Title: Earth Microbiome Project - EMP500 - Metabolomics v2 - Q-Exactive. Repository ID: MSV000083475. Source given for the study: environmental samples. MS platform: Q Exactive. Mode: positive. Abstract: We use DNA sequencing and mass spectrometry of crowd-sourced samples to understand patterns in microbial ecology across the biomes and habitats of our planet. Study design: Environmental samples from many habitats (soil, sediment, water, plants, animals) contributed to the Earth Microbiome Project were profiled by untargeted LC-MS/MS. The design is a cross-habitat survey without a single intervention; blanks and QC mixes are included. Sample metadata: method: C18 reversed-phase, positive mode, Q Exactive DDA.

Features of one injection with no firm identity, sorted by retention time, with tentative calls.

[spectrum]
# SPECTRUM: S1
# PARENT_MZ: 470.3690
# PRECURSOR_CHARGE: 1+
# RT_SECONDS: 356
57.070  14 <C4H9+> | 69.070  3 | 71.086  32 <C5H11+> | 73.065  6 <C4H9O+> | 85.101  19 <C6H13+> | 87.044  2 |
89.060  100 <C4H9O2+> | 107.070  3 | 117.091  5 <C6H13O2+> | 127.148  4 <C9H19+> | 133.086  41 <C6H13O3+> | 171.174  5 <C11H23O+> |
177.112  11 <C8H17O4+> | 215.200  5 <C13H27O2+> | 236.149  3 | 259.227  4 | 327.201  4 <C14H31O8+> | 453.341  6
Result: Tentatively CCCCCCCCCOCCOCCOCCOCCOCCOCCOCCO or a related isomer (C23H48O8, [M+NH4]+). Likely class: Organooxygen compounds.
Candidates for C23H48O8 [M+NH4]+, with the chance of each: CCCCCCCCCOCCOCCOCCOCCOCCOCCOCCO, p=41%; CCC(C)CCCCCOCCOCCOCCOCCOCCOCCOCCO (in silico), p=3%; CC(C)CCCCCCOCCOCCOCCOCCOCCOCCOCCO (in silico), p=3%; none of these, p=53%

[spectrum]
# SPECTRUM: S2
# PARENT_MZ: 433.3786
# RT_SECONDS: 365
58.068  5 | 69.070  6 <C5H9+> | 98.984  10 | 109.101  11 <C8H13+> | 123.083  6 | 154.123  100 <C9H16NO+> |
171.149  70 <C9H19N2O+> | 180.941  7 | 193.181  6 | 220.079  7 | 332.951  7 | 364.376  6 |
387.151  36 | 405.161  58 | 428.174  8 | 433.380  8 <C27H49N2O2+ precursor>
Result: Tentative composition C27H49N2O2+.

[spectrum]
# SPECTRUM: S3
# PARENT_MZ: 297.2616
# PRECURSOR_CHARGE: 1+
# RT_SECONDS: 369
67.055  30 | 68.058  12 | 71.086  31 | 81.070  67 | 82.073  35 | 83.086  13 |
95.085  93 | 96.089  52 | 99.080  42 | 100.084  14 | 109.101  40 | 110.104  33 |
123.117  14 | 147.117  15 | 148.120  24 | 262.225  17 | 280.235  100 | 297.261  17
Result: Ion formula C18H34NO2+; adduct and structure open. The selected precursor is its M+1 isotope peak.

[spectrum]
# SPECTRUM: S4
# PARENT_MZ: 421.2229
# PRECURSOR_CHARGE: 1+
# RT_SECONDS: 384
57.070  6 <C4H9+> | 89.060  5 <C4H9O2+> | 126.052  11 | 157.970  2 | 163.933  2 | 296.295  2 |
318.277  5 | 341.266  100 <C18H38NaO4+ (loss of SO3)> | 354.899  3 | 363.335  6
Result: Tentatively 2-[2-(2-dodecoxyethoxy)ethoxy]ethyl hydrogen sulfate, CCCCCCCCCCCCOCCOCCOCCOS(=O)(=O)O or a related isomer (C18H38O7S, [M+Na]+). Likely class: Organic sulfuric acids and derivatives.
Candidates for C18H38O7S [M+Na]+, with the chance of each: 2-[2-(2-dodecoxyethoxy)ethoxy]ethyl hydrogen sulfate, CCCCCCCCCCCCOCCOCCOCCOS(=O)(=O)O, p=51%; none of these, p=49%

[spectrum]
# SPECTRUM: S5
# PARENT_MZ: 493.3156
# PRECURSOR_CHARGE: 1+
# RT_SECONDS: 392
55.055  5 <C4H7+> | 57.070  6 <C4H9+> | 67.054  9 <C5H7+> | 69.070  16 <C5H9+> | 81.070  17 <C6H9+> | 83.086  19 <C6H11+> |
95.085  18 <C7H11+> | 97.101  13 <C7H13+> | 98.984  16 | 109.101  8 <C8H13+> | 121.101  10 <C9H13+> | 135.117  5 <C10H15+> |
137.000  6 | 155.010  46 | 265.252  6 <C18H33O+> | 339.289  84 <C21H39O3+> | 475.284  7 | 493.314  100 <C28H45O7+ precursor>
Result: Tentative composition C28H45O7+. This ion alone may not settle the call.

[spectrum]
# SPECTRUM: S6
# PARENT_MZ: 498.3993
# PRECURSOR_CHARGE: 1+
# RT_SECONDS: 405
51.067  3 | 57.070  20 <C4H9+> | 63.992  3 | 71.086  21 <C5H11+> | 73.065  8 <C4H9O+> | 85.101  19 <C6H13+> |
89.060  100 <C4H9O2+> | 99.116  6 <C7H15+> | 107.070  4 | 117.091  5 <C6H13O2+> | 133.086  52 <C6H13O3+> | 169.865  4 |
177.112  15 <C8H17O4+> | 205.949  4 | 218.911  4 | 445.983  4 | 481.376  9
Result: Tentatively CCCCCCCCCCCOCCOCCOCCOCCOCCOCCOCCO or a related isomer (C25H52O8, [M+NH4]+). Likely class: Organooxygen compounds.
Candidates for C25H52O8 [M+NH4]+, with the chance of each: CCCCCCCCCCOCC(C)OCCOCCOCCOCCOCCOCCO, p=30%; CCCCCCCCCCCOCCOCCOCCOCCOCCOCCOCCO, p=12%; none of these, p=58%

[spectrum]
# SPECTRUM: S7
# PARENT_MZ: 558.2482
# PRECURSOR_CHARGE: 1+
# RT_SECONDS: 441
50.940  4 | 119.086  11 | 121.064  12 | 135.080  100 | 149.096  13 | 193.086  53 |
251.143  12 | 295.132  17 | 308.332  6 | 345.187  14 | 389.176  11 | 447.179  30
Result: Low-mass fragments fit 149.096 C10H13O+, 135.080 C9H11O+, 119.086 C9H11+.

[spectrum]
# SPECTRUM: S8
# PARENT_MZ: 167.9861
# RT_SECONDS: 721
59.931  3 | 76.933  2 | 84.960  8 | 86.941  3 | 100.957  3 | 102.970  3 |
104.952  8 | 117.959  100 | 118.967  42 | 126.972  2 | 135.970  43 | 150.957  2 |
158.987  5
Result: Reads as inorganic or metal-containing ion.
